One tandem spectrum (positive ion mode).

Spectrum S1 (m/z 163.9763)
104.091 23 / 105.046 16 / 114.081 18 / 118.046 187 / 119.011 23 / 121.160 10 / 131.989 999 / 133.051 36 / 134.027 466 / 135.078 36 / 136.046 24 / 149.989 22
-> Reads as inorganic or metal-containing ion. This scan alone may not settle the call. (p = 0.78). Retention 17.2 min.

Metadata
Organism: Homo sapiens
Mass spectrometer: LTQ Orbitrap Velos (Thermo Scientific)
Study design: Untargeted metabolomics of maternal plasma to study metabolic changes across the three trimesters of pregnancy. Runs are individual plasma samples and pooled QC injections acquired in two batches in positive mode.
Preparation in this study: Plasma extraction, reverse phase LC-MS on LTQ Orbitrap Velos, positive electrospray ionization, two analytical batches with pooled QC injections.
Material: maternal plasma
Data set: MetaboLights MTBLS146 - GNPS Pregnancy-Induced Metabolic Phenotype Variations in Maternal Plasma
Keywords: Homo sapiens
Accession: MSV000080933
